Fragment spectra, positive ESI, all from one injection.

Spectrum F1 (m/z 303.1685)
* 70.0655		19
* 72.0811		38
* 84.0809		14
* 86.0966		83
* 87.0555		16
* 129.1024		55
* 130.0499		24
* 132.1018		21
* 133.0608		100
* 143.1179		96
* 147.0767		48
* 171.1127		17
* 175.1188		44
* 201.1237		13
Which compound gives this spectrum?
By mass alone: 171.1127 C8H15N2O2+, 147.0767 C5H11N2O3+, 143.1179 C7H15N2O+, 132.1018 C6H14NO2+, 130.0499 C5H8NO3+, 129.1024 C6H13N2O+, 87.0555 C3H7N2O+, 86.0966 C5H12N+, 84.0809 C5H10N+, 72.0811 C4H10N+, 70.0655 C4H8N+. Formula candidates: C10H28N2O6P+ (85% of fragment height). tR 44 s.

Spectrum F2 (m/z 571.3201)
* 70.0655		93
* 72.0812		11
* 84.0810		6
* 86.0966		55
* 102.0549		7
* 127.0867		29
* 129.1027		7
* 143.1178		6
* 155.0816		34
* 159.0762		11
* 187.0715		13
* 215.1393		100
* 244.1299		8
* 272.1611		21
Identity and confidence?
By mass alone: 159.0762 C6H11N2O3+, 155.0816 C7H11N2O2+, 143.1178 C7H15N2O+, 129.1027 C6H13N2O+, 127.0867 C6H11N2O+, 102.0549 C4H8NO2+, 86.0966 C5H12N+, 84.0810 C5H10N+, 72.0812 C4H10N+, 70.0655 C4H8N+. tR 244 s.

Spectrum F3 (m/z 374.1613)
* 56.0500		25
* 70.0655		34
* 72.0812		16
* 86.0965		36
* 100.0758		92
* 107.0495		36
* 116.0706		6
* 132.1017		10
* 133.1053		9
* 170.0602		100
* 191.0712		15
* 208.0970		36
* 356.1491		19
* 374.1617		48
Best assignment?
Formula candidates: C20H24NO6+ (72% of fragment height). Top candidate: [M+H]+ of C20H23NO6. Assuming C20H24NO6+: fragment formulas: 356.1491 C20H22NO5+, 208.0970 C11H14NO3+, 191.0712 C11H11O3+, 170.0602 C11H8NO+, 132.1017 C6H14NO2+, 116.0706 C5H10NO2+, 107.0495 C7H7O+, 100.0758 C5H10NO+, 86.0965 C5H12N+, 72.0812 C4H10N+, 70.0655 C4H8N+, 56.0500 C3H6N+. tR 339 s.

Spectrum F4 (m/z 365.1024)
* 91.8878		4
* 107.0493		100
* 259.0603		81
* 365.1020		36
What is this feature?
Formula candidates: C21H17O6+ (71% of fragment height). Assuming C21H17O6+: peaks explained: 259.0603 C14H11O5+, 107.0493 C7H7O+. tR 383 s.

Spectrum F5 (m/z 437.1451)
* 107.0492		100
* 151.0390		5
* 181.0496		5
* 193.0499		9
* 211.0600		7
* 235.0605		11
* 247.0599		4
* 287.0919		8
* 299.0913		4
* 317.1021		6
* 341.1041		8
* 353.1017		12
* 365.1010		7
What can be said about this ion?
[M+H]+ of C21H24O10; probably Nothofagin, O=C(CCc1ccc(O)cc1)c1c(O)cc(O)c(C2OC(CO)C(O)C(O)C2O)c1O or a near isomer. Class: Linear 1,3-diarylpropanoids. tR 400 s.
Peaks: 353.1017 C20H17O6+ loss of CH8O4 | 317.1021 C17H17O6+ loss of C4H8O4 | 287.0919 C16H15O5+ loss of C5H10O5 | 235.0605 C12H11O5+ | 211.0600 C10H11O5+ | 193.0499 C10H9O4+ | 181.0496 C9H9O4+ | 151.0390 C8H7O3+ | 107.0492 C7H7O+
Possible structures for C21H24O10 [M+H]+ (probability): Nothofagin, O=C(CCc1ccc(O)cc1)c1c(O)cc(O)c(C2OC(CO)C(O)C(O)C2O)c1O: 47% | Phloridzin, O=C(CCc1ccc(O)cc1)c1c(O)cc(O)cc1OC1OC(CO)C(O)C(O)C1O: 3% | other: 50%

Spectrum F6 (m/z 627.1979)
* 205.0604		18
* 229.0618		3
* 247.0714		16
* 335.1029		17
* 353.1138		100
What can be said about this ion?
Formula candidates: C34H31N2O10+ (69% of fragment height). tR 441 s.

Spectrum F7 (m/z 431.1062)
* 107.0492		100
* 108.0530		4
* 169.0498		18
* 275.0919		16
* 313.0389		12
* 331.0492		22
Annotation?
By mass alone: 169.0498 C8H9O4+, 107.0492 C7H7O+. Formula candidates: C16H23N4O6S2+ (94% of fragment height). tR 470 s.

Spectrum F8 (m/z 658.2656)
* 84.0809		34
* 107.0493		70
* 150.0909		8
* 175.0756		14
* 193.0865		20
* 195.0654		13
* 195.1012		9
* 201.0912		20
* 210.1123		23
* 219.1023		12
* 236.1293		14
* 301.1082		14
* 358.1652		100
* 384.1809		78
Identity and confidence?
By mass alone: 107.0493 C7H7O+, 84.0809 C5H10N+. tR 570 s.

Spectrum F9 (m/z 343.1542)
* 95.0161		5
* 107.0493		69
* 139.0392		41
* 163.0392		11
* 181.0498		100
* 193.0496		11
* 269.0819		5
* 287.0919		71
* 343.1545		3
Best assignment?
[M+H]+ of C20H22O5; best candidate, uncertain: CC(C)=CCc1c(O)cc(O)c(C(=O)CCc2ccc(O)cc2)c1O. Class: Linear 1,3-diarylpropanoids. tR 619 s.
Peaks: 343.1545 C20H23O5+ precursor | 287.0919 C16H15O5+ loss of C4H8 | 269.0819 C16H13O4+ loss of C4H10O | 193.0496 C10H9O4+ loss of C10H14O | 181.0498 C9H9O4+ loss of C11H14O | 163.0392 C9H7O3+ loss of C11H16O2 | 139.0392 C7H7O3+ | 107.0493 C7H7O+
Possible structures for C20H22O5 [M+H]+ (probability): CC(C)=CCc1c(O)cc(O)c(C(=O)CCc2ccc(O)cc2)c1O: 68% | other: 32%

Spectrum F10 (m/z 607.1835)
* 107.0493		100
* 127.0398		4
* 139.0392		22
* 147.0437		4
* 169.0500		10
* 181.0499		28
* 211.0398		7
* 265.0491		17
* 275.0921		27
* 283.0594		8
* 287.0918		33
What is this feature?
By mass alone: 169.0500 C8H9O4+, 139.0392 C7H7O3+, 107.0493 C7H7O+. tR 643 s.

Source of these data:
Mass spectrometer: Q Exactive
Preparation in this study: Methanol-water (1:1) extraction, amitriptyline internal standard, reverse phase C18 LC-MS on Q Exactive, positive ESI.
Sample metadata: treatment: phloretin; setting: anaerobic; run type: medium control; extract: methanol-water (1:1); time: 0 h; method: C18 reverse phase, positive ESI, Q Exactive; medium: diluted BHI
Study: Bacteroides thetaiotaomicron
